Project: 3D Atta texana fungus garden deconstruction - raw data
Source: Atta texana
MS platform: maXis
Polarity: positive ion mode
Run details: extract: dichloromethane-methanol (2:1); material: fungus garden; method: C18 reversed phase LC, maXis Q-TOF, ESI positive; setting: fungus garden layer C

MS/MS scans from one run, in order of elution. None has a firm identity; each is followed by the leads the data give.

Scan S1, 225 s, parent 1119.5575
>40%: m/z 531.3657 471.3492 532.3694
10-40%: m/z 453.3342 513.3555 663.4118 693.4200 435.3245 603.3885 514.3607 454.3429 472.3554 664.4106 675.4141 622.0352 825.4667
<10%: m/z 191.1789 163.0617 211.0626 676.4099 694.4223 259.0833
Composition C54H87O24+; not identified further.

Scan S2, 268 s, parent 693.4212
>40%: m/z 531.3674 [C32H51O6+ (loss of C6H10O5)] 453.3344 [C30H45O3+] 471.3474 [C30H47O4+]
10-40%: m/z 532.3701 217.1570 235.1709 191.1791 [C14H23+] 454.3384 245.1541 [C16H21O2+] 189.1620 691.3566 435.3187 175.1441 513.3495 472.3508 133.1021 263.1594
<10%: m/z 173.1292 533.3728 135.1164 [C10H15+] 219.1728 313.2171 [C21H29O2+]
Tentative composition C38H61O11+. Confidence 0.54.

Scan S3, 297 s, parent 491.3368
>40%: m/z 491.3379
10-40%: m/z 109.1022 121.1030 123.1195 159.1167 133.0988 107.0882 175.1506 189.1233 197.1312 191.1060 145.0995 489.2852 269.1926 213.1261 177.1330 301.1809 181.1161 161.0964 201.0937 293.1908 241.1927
Tentative composition C29H47O6+.

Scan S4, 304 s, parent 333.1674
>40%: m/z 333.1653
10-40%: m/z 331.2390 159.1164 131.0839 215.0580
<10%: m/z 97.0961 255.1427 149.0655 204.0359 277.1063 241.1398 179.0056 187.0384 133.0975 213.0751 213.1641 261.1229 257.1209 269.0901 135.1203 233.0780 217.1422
Tentative composition C17H26NaO5+. Another ion of the same compound would help confirm this.

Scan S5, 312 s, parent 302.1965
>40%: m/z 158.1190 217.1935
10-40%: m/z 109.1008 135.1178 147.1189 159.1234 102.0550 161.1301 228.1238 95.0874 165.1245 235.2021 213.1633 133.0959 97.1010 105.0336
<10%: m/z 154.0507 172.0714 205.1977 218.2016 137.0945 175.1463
By mass alone: 109.1008 C8H13+, 102.0550 C4H8NO2+, 97.1010 C7H13+. Formula: undetermined. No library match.

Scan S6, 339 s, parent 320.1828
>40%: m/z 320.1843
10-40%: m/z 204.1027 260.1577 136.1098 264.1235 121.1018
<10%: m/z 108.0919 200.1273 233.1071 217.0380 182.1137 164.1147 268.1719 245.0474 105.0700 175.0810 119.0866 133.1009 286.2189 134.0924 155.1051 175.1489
Tentative composition C16H27NNaO4+. A better scan would help confirm this.

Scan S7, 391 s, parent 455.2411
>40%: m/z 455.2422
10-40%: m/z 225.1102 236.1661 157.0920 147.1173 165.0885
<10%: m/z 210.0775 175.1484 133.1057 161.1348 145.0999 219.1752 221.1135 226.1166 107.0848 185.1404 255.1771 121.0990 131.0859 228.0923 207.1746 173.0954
By mass alone: 147.1173 C11H15+, 131.0859 C10H11+, 107.0848 C8H11+. Formula: undetermined. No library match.

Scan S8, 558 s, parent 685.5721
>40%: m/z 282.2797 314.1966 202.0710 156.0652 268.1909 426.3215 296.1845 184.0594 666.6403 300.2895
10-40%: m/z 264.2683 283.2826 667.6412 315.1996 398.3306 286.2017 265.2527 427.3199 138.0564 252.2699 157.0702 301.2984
Formula: undetermined. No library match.

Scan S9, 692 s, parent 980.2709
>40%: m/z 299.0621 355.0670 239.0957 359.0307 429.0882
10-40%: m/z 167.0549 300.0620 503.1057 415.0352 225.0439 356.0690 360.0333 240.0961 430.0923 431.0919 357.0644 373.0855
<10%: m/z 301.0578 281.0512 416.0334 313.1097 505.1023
Reads as siloxane background ion. Confidence 0.95.
